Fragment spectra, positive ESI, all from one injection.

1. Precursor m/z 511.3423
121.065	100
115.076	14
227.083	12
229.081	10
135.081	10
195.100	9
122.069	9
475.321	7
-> Ion C32H47O5+, likely [M+H]+ of C32H46O5; structure open. Class: Steroids and steroid derivatives. Confidence 0.79. Retention time: 12.4 min.

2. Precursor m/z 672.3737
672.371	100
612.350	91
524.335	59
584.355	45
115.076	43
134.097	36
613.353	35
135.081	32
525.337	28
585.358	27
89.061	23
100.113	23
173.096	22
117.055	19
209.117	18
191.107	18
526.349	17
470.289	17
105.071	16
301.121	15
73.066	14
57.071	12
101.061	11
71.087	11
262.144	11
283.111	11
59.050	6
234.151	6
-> Ion C35H55NNaO10+, likely [M+Na]+ of C35H55NO10; structure open. Another ion of the same compound would help confirm this. Confidence 0.84. Retention time: 12.4 min.

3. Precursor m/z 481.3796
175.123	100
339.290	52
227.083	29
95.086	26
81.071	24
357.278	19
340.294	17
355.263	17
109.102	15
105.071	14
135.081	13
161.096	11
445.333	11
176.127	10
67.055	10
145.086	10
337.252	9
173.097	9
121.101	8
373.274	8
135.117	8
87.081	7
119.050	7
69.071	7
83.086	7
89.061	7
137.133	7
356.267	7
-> Fragments with one fitting formula: 135.117 C10H15+, 121.101 C9H13+, 109.102 C8H13+, 105.071 C8H9+, 95.086 C7H11+, 87.081 C5H11O+, 81.071 C6H9+, 67.055 C5H7+. Formula: undetermined. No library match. Retention time: 12.4 min.

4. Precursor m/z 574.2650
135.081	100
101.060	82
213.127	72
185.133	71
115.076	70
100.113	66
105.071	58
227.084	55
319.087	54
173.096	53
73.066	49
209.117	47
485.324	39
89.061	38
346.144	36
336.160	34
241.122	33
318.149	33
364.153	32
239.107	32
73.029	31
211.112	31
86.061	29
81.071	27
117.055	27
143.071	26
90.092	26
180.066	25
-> Ion C30H40NO10+, likely [M+H]+ of C30H39NO10; structure open. A better scan would help confirm this. Confidence 0.76. Retention time: 12.3 min.

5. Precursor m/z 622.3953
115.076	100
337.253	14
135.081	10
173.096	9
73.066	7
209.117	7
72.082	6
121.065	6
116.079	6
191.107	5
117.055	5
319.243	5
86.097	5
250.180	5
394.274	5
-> Ion formula probably C34H56NO9+. Confidence 0.65. Retention time: 12.5 min.

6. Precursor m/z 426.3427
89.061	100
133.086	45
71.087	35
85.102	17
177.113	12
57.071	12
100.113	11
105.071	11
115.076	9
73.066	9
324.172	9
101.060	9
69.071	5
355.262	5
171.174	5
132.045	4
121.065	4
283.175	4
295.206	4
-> Tentatively CCCCCCCCCOCCOCCOCCOCCOCCOCCO or a related isomer (C21H44O7, [M+NH4]+). Class: Organooxygen compounds. A better scan would help confirm this. Confidence 0.50. Retention time: 12.4 min.
Candidates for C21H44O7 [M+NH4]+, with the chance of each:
CCCCCCCCCOCCOCCOCCOCCOCCOCCO, p=0.30
CC(C)CCCCCCOCCOCCOCCOCCOCCOCCO (in silico), p=0.03
other, p=0.67

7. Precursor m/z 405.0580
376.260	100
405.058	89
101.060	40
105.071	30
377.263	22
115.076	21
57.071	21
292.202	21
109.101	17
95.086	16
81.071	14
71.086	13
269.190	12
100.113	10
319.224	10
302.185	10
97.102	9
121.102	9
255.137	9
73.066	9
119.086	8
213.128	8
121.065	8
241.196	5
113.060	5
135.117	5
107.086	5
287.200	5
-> Fragments with one fitting formula: 115.076 C6H11O2+, 109.101 C8H13+, 105.071 C8H9+, 101.060 C5H9O2+, 100.113 C6H14N+, 95.086 C7H11+, 81.071 C6H9+, 71.086 C5H11+. Formula: undetermined. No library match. Retention time: 12.5 min.

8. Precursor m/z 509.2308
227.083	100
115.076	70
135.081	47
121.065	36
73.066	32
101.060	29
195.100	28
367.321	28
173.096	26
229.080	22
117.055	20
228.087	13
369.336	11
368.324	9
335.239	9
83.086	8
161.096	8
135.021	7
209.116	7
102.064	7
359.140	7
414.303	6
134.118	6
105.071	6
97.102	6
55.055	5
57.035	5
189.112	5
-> Ion formula probably C27H38ClO7+. Another ion of the same compound would help confirm this. Confidence 0.73. Retention time: 12.3 min.

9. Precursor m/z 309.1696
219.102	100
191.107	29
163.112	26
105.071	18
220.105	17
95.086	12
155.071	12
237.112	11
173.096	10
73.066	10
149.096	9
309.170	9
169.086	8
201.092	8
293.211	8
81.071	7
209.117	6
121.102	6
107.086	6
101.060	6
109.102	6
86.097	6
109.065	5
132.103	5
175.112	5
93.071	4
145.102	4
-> Mass differences fit C6H10O4 to 163.112. Ion C17H25O5+, likely [M+H]+ of C17H24O5; structure open. Confidence 0.78. Retention time: 12.4 min.

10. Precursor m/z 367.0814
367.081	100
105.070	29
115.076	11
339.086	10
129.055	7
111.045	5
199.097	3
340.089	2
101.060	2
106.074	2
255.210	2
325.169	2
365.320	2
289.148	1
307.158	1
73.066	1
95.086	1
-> Mass differences fit CO to 339.086. Fragments with one fitting formula: 129.055 C6H9O3+, 115.076 C6H11O2+, 111.045 C6H7O2+, 105.070 C8H9+, 101.060 C5H9O2+. Tentative formulas, best first: C20H15O7+ (74% of fragment height). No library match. Retention time: 12.5 min.

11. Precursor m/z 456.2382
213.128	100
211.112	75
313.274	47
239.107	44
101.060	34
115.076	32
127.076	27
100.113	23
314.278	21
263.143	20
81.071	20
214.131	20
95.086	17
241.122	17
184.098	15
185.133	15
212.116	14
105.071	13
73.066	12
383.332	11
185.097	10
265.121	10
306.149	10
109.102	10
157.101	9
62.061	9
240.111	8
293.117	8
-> Ion formula probably C26H34NO6+. Confidence 0.59. Retention time: 12.4 min.
Candidates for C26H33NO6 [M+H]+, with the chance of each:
Erythroskyrin, CC1CC2OC(C=CC=CC=CC=CC=CC(O)=C3C(=O)C(C(C)C)N(C)C3=O)C(O)C2O1, p=0.19
other, p=0.81

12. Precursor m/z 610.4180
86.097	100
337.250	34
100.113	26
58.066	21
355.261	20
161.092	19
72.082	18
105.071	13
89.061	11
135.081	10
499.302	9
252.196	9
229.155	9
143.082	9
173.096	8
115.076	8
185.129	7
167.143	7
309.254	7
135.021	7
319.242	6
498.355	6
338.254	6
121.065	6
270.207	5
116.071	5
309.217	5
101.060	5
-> Ion C31H56N5O7+, likely [M+H]+ of C31H55N5O7; structure open. Confidence 0.80. Retention time: 12.4 min.

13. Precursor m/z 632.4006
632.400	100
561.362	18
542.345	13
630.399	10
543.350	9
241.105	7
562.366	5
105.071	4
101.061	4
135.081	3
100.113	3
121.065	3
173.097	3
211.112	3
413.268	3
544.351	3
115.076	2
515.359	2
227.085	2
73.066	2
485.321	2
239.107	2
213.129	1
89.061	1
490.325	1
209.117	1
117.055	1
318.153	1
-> Fragments with one fitting formula: 117.055 C5H9O3+, 115.076 C6H11O2+, 105.071 C8H9+, 101.061 C5H9O2+, 100.113 C6H14N+, 89.061 C4H9O2+, 73.066 C4H9O+. Formula: undetermined. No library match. Retention time: 12.3 min.

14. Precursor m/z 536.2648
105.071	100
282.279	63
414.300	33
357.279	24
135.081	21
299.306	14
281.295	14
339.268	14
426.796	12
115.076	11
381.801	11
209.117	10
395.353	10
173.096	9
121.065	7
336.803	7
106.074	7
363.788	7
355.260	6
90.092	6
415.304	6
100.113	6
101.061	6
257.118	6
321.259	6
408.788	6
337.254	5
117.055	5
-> Ion formula probably C26H43NNaO7S+. This spectrum alone may not be enough to confirm it. Confidence 0.69. Retention time: 12.4 min.

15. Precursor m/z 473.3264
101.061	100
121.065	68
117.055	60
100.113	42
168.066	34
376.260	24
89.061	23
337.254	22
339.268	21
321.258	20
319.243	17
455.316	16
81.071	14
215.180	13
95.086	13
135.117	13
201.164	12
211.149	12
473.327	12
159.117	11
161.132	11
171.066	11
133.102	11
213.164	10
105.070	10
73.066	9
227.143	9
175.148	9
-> Mass differences fit H2O to 455.316. Fragments with one fitting formula: 159.117 C12H15+, 135.117 C10H15+, 117.055 C5H9O3+, 101.061 C5H9O2+, 100.113 C6H14N+, 95.086 C7H11+, 89.061 C4H9O2+, 81.071 C6H9+. Possible markers: 89.061 (polyethylene glycol unit). Formula: undetermined. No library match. Retention time: 12.3 min.

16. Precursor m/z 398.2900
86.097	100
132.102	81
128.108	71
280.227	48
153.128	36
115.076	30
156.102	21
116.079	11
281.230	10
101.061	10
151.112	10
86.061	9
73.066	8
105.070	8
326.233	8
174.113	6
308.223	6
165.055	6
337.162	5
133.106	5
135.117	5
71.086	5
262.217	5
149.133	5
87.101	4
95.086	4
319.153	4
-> Ion C22H40NO5+, likely [M+H]+ of C22H39NO5; structure open. Class: Carboxylic acids and derivatives. Confidence 0.78. Retention time: 12.5 min.

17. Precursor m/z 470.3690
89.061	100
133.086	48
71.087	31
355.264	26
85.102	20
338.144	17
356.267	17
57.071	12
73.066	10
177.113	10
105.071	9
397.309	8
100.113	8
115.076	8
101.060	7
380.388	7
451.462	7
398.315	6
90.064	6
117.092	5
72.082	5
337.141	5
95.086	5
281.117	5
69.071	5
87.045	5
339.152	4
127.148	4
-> Tentatively CCCCCCCCCOCCOCCOCCOCCOCCOCCOCCO or a related isomer (C23H48O8, [M+NH4]+). Class: Organooxygen compounds. Confidence 0.50. Retention time: 12.4 min.
Candidates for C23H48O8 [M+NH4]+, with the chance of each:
CCCCCCCCCOCCOCCOCCOCCOCCOCCOCCO, p=0.16
other, p=0.84

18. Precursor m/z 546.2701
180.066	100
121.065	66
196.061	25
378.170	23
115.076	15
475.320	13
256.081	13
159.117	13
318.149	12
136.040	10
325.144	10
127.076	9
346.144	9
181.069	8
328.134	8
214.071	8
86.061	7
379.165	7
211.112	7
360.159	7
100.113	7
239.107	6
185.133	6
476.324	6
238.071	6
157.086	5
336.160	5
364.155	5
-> Ion C29H40NO9+, likely [M+H]+ of C29H39NO9; structure open. A better scan would help confirm this. Confidence 0.73. Retention time: 12.5 min.

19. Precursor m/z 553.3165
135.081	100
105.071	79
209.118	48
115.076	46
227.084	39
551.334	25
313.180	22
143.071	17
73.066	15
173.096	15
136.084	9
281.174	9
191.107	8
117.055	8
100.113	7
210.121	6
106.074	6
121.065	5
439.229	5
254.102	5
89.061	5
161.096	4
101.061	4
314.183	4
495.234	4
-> Fragments with one fitting formula: 117.055 C5H9O3+, 115.076 C6H11O2+, 105.071 C8H9+, 100.113 C6H14N+, 73.066 C4H9O+. Formula: undetermined. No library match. Retention time: 12.4 min.

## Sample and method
Organism or sample type: Fusarium fujikuroi
Instrument: Q Exactive
Treatment: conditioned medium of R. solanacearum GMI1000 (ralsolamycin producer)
Medium: low-nitrogen ICI medium (6 mM NH4NO3)
Material: culture extract
Title: Fusarium
Tags: Co-Culture 10% ICI 100% ICI
Repository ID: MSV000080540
